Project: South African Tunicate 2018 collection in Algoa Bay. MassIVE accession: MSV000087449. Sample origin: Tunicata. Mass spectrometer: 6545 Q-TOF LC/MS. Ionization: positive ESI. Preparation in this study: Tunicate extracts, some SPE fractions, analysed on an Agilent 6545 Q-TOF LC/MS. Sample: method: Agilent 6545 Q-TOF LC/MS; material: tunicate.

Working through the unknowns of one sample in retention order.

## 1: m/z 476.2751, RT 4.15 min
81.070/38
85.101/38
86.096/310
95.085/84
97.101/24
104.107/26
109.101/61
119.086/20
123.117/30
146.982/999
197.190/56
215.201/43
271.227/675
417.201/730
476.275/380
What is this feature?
Probably LPC 13:0, C21H44NO7P, as [M+Na]+.
Peaks:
  86.096: C5H12N+
  95.085: C7H11+
  109.101: C8H13+
  146.982: C2H5NaO4P+
  197.190: C13H25O+
  215.201: C13H27O2+
  271.227: C16H31O3+
  417.201: C18H35NaO7P+ loss of C3H9N
  476.275: C21H44NNaO7P+ precursor

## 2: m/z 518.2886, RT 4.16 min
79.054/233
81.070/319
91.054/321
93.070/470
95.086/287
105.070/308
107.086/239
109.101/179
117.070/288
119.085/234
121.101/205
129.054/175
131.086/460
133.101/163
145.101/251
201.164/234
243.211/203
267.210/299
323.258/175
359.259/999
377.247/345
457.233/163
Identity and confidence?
Tentative formulas, best first: C32H40NO5+, score 0.18. Small ions: 145.101 C11H13+, 133.101 C10H13+, 131.086 C10H11+, 121.101 C9H13+, 119.085 C9H11+, 117.070 C9H9+, 109.101 C8H13+, 107.086 C8H11+, 105.070 C8H9+, 95.086 C7H11+, 93.070 C7H9+, 91.054 C7H7+, 81.070 C6H9+, 79.054 C6H7+. Commonly read as 91.054 (benzyl or tropylium), though other structures fit.

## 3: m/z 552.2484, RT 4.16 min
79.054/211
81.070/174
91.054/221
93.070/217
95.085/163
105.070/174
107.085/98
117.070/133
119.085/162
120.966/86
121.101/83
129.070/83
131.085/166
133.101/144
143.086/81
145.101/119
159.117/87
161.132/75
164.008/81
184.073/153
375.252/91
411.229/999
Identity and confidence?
Mass differences fit C2H8NO4P to 411.229. Small ions: 161.132 C12H17+, 159.117 C12H15+, 145.101 C11H13+, 143.086 C11H11+, 133.101 C10H13+, 131.085 C10H11+, 129.070 C10H9+, 121.101 C9H13+, 119.085 C9H11+, 117.070 C9H9+, 107.085 C8H11+, 105.070 C8H9+, 95.085 C7H11+, 93.070 C7H9+, 91.054 C7H7+, 81.070 C6H9+, 79.054 C6H7+. Commonly read as 91.054 (benzyl or tropylium), though other structures fit.

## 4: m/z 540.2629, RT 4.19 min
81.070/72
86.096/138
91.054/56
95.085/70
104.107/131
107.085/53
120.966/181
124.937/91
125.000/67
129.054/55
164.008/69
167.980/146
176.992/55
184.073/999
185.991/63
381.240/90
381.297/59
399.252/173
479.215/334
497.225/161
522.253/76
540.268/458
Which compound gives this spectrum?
Small ions: 107.085 C8H11+, 104.107 C5H14NO+, 95.085 C7H11+, 91.054 C7H7+, 86.096 C5H12N+, 81.070 C6H9+.

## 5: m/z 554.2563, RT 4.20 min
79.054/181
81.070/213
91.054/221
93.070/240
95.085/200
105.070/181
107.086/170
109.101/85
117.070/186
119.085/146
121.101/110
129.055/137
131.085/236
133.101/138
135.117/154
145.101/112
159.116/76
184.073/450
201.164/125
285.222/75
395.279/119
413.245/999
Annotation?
Tentative formulas, best first: C31H40NO6S+, score 0.36. Small ions: 159.116 C12H15+, 145.101 C11H13+, 135.117 C10H15+, 133.101 C10H13+, 131.085 C10H11+, 129.055 C6H9O3+, 121.101 C9H13+, 119.085 C9H11+, 117.070 C9H9+, 109.101 C8H13+, 107.086 C8H11+, 105.070 C8H9+, 95.085 C7H11+, 93.070 C7H9+, 91.054 C7H7+, 81.070 C6H9+, 79.054 C6H7+. Commonly read as 91.054 (benzyl or tropylium), though other structures fit.

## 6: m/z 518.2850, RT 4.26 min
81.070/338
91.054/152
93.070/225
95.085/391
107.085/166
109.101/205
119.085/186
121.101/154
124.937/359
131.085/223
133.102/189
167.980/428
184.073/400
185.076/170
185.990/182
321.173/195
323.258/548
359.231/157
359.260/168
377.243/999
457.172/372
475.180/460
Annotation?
Small ions: 133.102 C10H13+, 131.085 C10H11+, 121.101 C9H13+, 119.085 C9H11+, 109.101 C8H13+, 107.085 C8H11+, 95.085 C7H11+, 93.070 C7H9+, 91.054 C7H7+, 81.070 C6H9+. Commonly read as 91.054 (benzyl or tropylium), though other structures fit.

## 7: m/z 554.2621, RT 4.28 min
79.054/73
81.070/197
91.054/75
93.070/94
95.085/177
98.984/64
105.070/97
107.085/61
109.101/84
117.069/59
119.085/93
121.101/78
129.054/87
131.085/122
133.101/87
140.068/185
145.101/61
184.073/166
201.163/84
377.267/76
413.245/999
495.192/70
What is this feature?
Small ions: 145.101 C11H13+, 133.101 C10H13+, 131.085 C10H11+, 121.101 C9H13+, 119.085 C9H11+, 117.069 C9H9+, 109.101 C8H13+, 107.085 C8H11+, 105.070 C8H9+, 95.085 C7H11+, 93.070 C7H9+, 91.054 C7H7+, 81.070 C6H9+, 79.054 C6H7+.

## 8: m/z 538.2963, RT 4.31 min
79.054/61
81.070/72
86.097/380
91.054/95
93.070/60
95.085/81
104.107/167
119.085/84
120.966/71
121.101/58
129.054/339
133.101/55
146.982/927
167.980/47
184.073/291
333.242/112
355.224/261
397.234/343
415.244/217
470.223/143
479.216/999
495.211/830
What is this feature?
Small ions: 133.101 C10H13+, 121.101 C9H13+, 119.085 C9H11+, 104.107 C5H14NO+, 95.085 C7H11+, 93.070 C7H9+, 91.054 C7H7+, 86.097 C5H12N+, 81.070 C6H9+, 79.054 C6H7+. Commonly read as 104.107 (choline), though other structures fit.

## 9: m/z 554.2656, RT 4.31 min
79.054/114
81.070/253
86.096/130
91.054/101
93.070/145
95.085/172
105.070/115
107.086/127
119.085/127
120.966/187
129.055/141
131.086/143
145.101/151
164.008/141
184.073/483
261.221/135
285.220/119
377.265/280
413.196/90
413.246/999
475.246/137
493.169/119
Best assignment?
Mass differences fit C2H8NO4P to 413.246. Small ions: 145.101 C11H13+, 131.086 C10H11+, 119.085 C9H11+, 107.086 C8H11+, 105.070 C8H9+, 95.085 C7H11+, 93.070 C7H9+, 91.054 C7H7+, 86.096 C5H12N+, 81.070 C6H9+, 79.054 C6H7+.

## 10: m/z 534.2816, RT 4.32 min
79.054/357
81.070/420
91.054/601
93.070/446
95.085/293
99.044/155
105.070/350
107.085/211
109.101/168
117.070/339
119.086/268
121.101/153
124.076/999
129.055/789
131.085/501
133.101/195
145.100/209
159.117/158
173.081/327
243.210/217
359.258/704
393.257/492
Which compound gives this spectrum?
Tentative formulas, best first: C25H45NO9P+, score 0.30; C27H40N3O8+, score 0.13. Small ions: 159.117 C12H15+, 145.100 C11H13+, 133.101 C10H13+, 131.085 C10H11+, 121.101 C9H13+, 119.086 C9H11+, 117.070 C9H9+, 109.101 C8H13+, 107.085 C8H11+, 105.070 C8H9+, 95.085 C7H11+, 93.070 C7H9+, 91.054 C7H7+, 81.070 C6H9+, 79.054 C6H7+. Commonly read as 91.054 (benzyl or tropylium), though other structures fit.

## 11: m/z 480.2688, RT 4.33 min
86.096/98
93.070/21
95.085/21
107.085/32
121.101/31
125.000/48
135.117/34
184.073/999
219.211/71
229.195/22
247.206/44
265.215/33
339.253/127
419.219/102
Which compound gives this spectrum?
Tentative composition C22H43NO8P+.
Peaks:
  86.096: C5H12N+
  125.000: C2H6O4P+
  219.211: C16H27+
  247.206: C17H27O+
  339.253: C20H35O4+
  419.219: C20H36O7P+ loss of C2H7NO

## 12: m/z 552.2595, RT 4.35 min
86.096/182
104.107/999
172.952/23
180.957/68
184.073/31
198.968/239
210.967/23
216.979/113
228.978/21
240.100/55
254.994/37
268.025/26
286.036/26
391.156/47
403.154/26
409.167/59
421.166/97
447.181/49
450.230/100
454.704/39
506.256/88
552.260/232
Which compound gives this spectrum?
Tentative formulas, best first: C26H43NNaO8S+, score 0.21. Small ions: 104.107 C5H14NO+, 86.096 C5H12N+. Commonly read as 104.107 (choline), though other structures fit.

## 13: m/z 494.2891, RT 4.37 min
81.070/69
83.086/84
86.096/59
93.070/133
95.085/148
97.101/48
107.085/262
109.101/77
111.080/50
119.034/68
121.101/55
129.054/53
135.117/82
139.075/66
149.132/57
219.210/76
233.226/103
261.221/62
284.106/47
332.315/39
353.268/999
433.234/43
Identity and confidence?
Tentative composition C23H45NO8P+.
Peaks:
  81.070: C6H9+
  83.086: C6H11+
  86.096: C5H12N+
  93.070: C7H9+
  95.085: C7H11+
  97.101: C7H13+
  107.085: C8H11+
  109.101: C8H13+
  111.080: C7H11O+
  119.034: C4H7O4+
  121.101: C9H13+
  129.054: C6H9O3+
  135.117: C10H15+
  139.075: C8H11O2+
  149.132: C11H17+
  219.210: C16H27+
  233.226: C17H29+
  261.221: C18H29O+
  353.268: C21H37O4+
  433.234: C21H38O7P+ loss of C2H7NO

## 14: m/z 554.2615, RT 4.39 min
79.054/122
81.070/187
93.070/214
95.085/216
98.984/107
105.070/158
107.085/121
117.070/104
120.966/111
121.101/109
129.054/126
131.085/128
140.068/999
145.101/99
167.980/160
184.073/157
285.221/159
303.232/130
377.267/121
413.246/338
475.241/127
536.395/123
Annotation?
Small ions: 145.101 C11H13+, 131.085 C10H11+, 121.101 C9H13+, 117.070 C9H9+, 107.085 C8H11+, 105.070 C8H9+, 95.085 C7H11+, 93.070 C7H9+, 81.070 C6H9+, 79.054 C6H7+.

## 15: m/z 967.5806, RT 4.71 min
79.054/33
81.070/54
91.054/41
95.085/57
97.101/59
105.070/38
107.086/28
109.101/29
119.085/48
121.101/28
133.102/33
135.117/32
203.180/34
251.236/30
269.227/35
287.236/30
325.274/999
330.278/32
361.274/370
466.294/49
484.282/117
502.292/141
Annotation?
Small ions: 97.101 C7H13+, 95.085 C7H11+, 81.070 C6H9+.

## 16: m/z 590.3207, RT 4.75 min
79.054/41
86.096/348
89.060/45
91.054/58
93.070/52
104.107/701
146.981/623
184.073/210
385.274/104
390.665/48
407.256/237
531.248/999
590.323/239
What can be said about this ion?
Tentatively the lipid LPC 22:6 (C30H50NO7P, [M+Na]+).
Peaks:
  79.054: C6H7+
  86.096: C5H12N+
  91.054: C7H7+
  93.070: C7H9+
  104.107: C5H14NO+
  146.981: C2H5NaO4P+
  385.274: C25H37O3+
  531.248: C27H41NaO7P+ loss of C3H9N
  590.323: C30H50NNaO7P+ precursor

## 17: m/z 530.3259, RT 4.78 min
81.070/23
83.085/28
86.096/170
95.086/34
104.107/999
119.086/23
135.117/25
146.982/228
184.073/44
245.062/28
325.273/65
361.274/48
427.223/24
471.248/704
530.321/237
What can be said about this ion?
Tentatively the lipid LPC 17:1 (C25H50NO7P, [M+Na]+).
Peaks:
  86.096: C5H12N+
  104.107: C5H14NO+
  146.982: C2H5NaO4P+
  361.274: C23H37O3+
  471.248: C22H41NaO7P+ loss of C3H9N
  530.321: C25H50NNaO7P+ precursor

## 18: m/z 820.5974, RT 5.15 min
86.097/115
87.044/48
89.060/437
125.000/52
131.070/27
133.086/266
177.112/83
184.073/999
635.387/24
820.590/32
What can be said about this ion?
Small ions: 89.060 C4H9O2+, 86.097 C5H12N+. Commonly read as 89.060 (polyethylene glycol unit), though other structures fit.

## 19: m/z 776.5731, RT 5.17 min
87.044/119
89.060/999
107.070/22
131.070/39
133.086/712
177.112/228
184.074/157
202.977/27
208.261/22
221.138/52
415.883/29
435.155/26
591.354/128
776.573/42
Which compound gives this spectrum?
Tentative composition C38H82NO14+.
Peaks:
  87.044: C4H7O2+
  89.060: C4H9O2+
  133.086: C6H13O3+
  177.112: C8H17O4+
  221.138: C10H21O5+
  776.573: C38H82NO14+ precursor
Ranked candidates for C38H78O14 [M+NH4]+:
  CCCCCCCCCCCCOCCOCCOCCOCCOCCOCCOCCOCCOCCOCCOCCOCCOCCO 42%
  none of these 58%

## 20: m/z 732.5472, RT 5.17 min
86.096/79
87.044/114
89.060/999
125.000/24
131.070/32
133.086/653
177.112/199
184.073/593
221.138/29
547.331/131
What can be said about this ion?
Small ions: 89.060 C4H9O2+, 87.044 C4H7O2+, 86.096 C5H12N+. Commonly read as 89.060 (polyethylene glycol unit), though other structures fit.

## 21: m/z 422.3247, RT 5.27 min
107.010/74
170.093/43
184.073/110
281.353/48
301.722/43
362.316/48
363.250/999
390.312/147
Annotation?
Tentatively the lipid CAR 16:0 (C23H45NO4, [M+Na]+).
Peaks:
  107.010: C4H4NaO2+
  363.250: C20H36NaO4+ loss of C3H9N

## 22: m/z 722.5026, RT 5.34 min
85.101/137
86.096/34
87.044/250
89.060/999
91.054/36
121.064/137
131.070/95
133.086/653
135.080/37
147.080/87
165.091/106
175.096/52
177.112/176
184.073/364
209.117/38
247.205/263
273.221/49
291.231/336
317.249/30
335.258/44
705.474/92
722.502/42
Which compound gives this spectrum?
Small ions: 89.060 C4H9O2+, 87.044 C4H7O2+, 85.101 C6H13+. Commonly read as 89.060 (polyethylene glycol unit), though other structures fit.
